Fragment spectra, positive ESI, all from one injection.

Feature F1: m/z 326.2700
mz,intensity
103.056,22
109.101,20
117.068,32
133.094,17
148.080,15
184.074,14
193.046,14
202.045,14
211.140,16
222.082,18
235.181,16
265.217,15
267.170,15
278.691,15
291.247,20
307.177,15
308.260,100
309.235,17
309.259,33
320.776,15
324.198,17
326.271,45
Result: Best ion formula, uncertain: C19H36NO3+. Much of the strong signal is not assigned to this ion. Retention 4.2 min.

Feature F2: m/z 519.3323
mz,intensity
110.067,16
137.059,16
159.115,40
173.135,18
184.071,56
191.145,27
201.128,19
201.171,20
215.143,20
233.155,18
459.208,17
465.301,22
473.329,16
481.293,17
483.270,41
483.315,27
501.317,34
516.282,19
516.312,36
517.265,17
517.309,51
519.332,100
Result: Precursor loses 3 H2O to 465.301. Retention 4.2 min.

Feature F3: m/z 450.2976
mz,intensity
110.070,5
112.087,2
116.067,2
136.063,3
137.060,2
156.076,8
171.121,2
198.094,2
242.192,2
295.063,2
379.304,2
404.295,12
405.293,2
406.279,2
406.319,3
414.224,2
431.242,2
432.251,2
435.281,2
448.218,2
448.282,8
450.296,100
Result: Best ion formula, uncertain: C24H40N3O5+. This scan alone may not settle the call. Retention 4.2 min.

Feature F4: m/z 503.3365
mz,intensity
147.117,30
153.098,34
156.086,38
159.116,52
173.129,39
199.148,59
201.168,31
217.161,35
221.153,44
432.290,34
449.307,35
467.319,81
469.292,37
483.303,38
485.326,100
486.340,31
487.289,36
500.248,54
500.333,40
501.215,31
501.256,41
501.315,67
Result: Best ion formula, uncertain: C30H47O6+. This scan alone may not settle the call. Retention 4.2 min.

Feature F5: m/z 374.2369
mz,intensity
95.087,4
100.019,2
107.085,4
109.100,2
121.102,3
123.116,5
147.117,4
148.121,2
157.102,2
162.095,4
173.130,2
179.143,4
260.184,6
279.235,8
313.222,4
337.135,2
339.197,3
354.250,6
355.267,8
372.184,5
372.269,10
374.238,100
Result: Small ions: 157.102 C12H13+, 147.117 C11H15+, 107.085 C8H11+. Retention 4.2 min.

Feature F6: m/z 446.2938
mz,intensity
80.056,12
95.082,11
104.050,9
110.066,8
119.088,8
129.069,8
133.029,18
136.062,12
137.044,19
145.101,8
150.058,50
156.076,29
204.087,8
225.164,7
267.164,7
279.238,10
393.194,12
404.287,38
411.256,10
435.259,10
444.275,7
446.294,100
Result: Best ion formula, uncertain: C23H44NO5S+. This scan alone may not settle the call. Retention 4.2 min.

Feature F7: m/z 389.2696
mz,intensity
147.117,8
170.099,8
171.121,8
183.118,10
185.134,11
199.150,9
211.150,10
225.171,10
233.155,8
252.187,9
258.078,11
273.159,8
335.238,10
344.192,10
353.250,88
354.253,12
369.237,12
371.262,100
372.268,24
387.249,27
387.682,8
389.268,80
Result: Composition C24H37O4+; not identified further. Retention 4.3 min.

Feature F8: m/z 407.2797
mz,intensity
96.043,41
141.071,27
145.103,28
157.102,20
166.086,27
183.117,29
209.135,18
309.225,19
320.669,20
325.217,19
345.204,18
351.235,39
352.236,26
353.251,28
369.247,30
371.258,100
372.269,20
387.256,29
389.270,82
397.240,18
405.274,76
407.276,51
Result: Precursor loses 2 H2O to 371.258. Small ions: 157.102 C12H13+. Retention 4.3 min.

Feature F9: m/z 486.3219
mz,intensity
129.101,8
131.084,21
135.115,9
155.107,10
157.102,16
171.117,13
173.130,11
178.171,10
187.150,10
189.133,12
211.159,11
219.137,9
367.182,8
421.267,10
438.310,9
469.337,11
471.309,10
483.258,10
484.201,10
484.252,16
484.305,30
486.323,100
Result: Best ion formula, uncertain: C29H44NO5+. Retention 4.3 min.

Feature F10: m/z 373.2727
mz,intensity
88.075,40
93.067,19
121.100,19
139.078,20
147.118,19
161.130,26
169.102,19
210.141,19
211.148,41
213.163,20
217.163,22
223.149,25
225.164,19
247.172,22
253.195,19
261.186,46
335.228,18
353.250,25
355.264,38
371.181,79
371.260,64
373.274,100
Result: Composition C24H37O3+; not identified further. This scan alone may not settle the call. Retention 4.3 min.

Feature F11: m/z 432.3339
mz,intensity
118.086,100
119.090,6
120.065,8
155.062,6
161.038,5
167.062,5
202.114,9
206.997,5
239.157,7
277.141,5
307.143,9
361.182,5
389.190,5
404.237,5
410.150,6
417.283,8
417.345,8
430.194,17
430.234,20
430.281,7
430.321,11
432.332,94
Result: Small ions: 120.065 C4H10NO3+, 118.086 C5H12NO2+. Retention 4.3 min.

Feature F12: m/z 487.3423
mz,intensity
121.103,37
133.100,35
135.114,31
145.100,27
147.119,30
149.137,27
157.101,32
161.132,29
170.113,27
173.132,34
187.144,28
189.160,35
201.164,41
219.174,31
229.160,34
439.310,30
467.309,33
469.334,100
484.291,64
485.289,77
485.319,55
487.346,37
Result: C30H47O5+; most likely C30H46O5 as [M+H]+. No structure assigned. Much of the strong signal is not assigned to this ion. Retention 4.4 min.

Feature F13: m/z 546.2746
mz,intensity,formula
159.116,11,
189.125,8,
199.149,8,C15H19+
213.164,8,C16H21+
227.145,13,
319.220,11,
319.247,14,
337.254,33,C24H33O+
338.262,8,
412.284,100,C23H40O6+•
413.293,19,
430.299,70,C23H44NO4S+
431.300,20,
448.308,39,C26H42NO5+ loss of H2O4S
449.312,11,
466.321,11,
467.327,9,
543.295,11,
543.322,9,
544.237,12,
544.306,13,
544.345,13,
Result: C26H44NO9S+; most likely C26H43NO9S as [M+H]+. No structure assigned. Retention 4.4 min.
Structure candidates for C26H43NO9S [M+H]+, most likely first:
- CC(CCC(=O)NCC(=O)O)C1CCC2C3C(OS(=O)(=O)O)CC4CC(O)CCC4(C)C3CC(O)C12C (14%)
- CC(CCC(=O)NCC(=O)O)C1CCC2C3C(O)CC4CC(OS(=O)(=O)O)CCC4(C)C3CC(O)C12C (8%)
- Cholane glycine derivative, CC(CCC(=O)NCC(=O)O)C1CCC2C3C(O)CC4CC(O)CCC4(C)C3CC(OS(=O)(=O)O)C12C (4%)
- other (74%)

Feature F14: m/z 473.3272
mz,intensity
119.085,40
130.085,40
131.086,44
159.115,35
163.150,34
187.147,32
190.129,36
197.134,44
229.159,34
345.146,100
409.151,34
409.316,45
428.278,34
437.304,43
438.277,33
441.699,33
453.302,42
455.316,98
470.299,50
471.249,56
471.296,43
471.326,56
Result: Precursor loses H2O to 455.316, 2 H2O to 437.304. Small ions: 131.086 C10H11+, 119.085 C9H11+. Retention 4.4 min.

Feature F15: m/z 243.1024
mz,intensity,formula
90.087,2,
105.069,5,C8H9+
106.068,2,
107.048,34,
123.044,64,C7H7O2+
124.049,5,
133.064,60,C9H9O+
134.067,8,
135.037,2,
141.049,2,
149.061,4,C9H9O2+ loss of C6H6O
158.995,2,
169.091,3,
174.073,2,
181.145,2,
203.107,3,
210.167,2,
212.168,2,
219.140,2,
220.108,3,
227.133,3,
243.102,100,C15H15O3+ (precursor)
Result: C15H15O3+; most likely C15H14O3 as [M+H]+. No structure assigned. This scan alone may not settle the call. Retention 4.4 min.
Structure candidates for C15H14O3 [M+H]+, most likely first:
- Equol, Oc1ccc(C2COc3cc(O)ccc3C2)cc1 (19%)
- 2-(2-hydroxyphenyl)-3,4-dihydro-2H-chromen-7-ol, Oc1ccc2c(c1)OC(c1ccccc1O)CC2 (3%)
- other (78%)

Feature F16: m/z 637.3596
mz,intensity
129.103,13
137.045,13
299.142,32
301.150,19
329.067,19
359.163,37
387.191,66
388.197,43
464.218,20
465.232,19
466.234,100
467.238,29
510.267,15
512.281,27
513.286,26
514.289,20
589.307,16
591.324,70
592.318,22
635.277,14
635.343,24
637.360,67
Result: Small ions: 129.103 C6H13N2O+. Retention 4.4 min.

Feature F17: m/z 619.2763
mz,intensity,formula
140.071,20,C7H10NO2+
148.076,20,C9H10NO+
217.139,19,
229.134,27,C14H17N2O+
271.057,18,C10H11N2O7+
287.139,45,C16H19N2O3+
288.150,18,C19H18N3+
289.158,52,C21H21O+
333.186,19,C23H25O2+
435.215,22,
460.203,16,C30H26N3O2+
461.191,24,C23H29N2O8+
559.324,17,
575.282,100,
576.284,24,
601.249,19,
616.325,24,
616.357,22,
617.294,19,
617.327,24,
617.377,19,
619.279,57,C33H39N4O8+ (precursor)
Result: C33H39N4O8+; most likely C33H38N4O8 as [M+H]+. No structure assigned. This scan alone may not settle the call. Retention 4.5 min.
Structure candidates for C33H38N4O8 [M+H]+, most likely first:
- C=CC1=C(C)C(Cc2[nH]c(C3c4[nH]c(CC5NC(=O)C(C)=C5CCO)c(C)c4C(=O)C3C(=O)O)c(CCC(=O)O)c2C)NC1=O (in silico) (13%)
- other (87%)

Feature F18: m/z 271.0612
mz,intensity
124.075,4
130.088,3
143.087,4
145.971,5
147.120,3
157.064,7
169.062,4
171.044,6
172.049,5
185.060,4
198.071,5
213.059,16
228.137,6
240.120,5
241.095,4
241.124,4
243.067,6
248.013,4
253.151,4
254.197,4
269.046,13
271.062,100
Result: Precursor loses CO to 243.067, C3H2O3 to 185.060. Retention 4.5 min.

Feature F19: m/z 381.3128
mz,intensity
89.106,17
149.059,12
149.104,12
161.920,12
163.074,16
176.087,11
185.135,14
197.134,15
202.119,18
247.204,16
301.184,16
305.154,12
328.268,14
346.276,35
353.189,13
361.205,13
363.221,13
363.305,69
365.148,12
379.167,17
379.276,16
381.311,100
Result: Composition C22H41N2O3+; not identified further. This scan alone may not settle the call. Retention 4.5 min.

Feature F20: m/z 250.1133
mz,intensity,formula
84.078,1,
91.055,1,
96.042,1,
99.080,1,
99.117,1,
133.103,1,
134.046,5,C5H4N5+
163.074,1,
165.026,2,
167.034,1,
176.810,1,
178.167,1,
179.032,1,
182.050,42,C6H8N5S+ loss of C5H8
183.053,3,
184.046,2,
194.053,3,
205.135,1,
208.104,1,
220.139,1,
228.103,1,
250.114,100,C11H16N5S+ (precursor)
Result: [M+H]+ of C11H15N5S; best candidate, uncertain: N-(3-methylbut-2-enyl)-2-methylsulfanyl-7H-purin-6-amine, CSc1nc(NCC=C(C)C)c2[nH]cnc2n1. This scan alone may not settle the call. Retention 4.5 min.
Structure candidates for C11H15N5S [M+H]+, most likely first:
- N-(3-methylbut-2-enyl)-2-methylsulfanyl-7H-purin-6-amine, CSc1nc(NCC=C(C)C)c2[nH]cnc2n1 (54%)
- other (46%)

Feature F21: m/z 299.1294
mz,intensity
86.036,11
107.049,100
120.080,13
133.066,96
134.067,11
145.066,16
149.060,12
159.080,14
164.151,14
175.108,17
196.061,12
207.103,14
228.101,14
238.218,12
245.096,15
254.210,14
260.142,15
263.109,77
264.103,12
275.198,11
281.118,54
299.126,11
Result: Precursor loses H2O to 281.118. Small ions: 120.080 C8H10N+, 107.049 C7H7O+. Retention 4.5 min.

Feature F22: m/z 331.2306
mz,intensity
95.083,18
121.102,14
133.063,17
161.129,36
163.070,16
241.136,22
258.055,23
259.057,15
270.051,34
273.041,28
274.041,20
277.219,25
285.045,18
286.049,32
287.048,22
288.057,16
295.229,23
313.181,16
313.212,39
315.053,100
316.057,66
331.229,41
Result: Small ions: 161.129 C7H17N2O2+, 121.102 C9H13+. Retention 4.6 min.

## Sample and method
Sample origin: Mus musculus
MS platform: maXis
Preparation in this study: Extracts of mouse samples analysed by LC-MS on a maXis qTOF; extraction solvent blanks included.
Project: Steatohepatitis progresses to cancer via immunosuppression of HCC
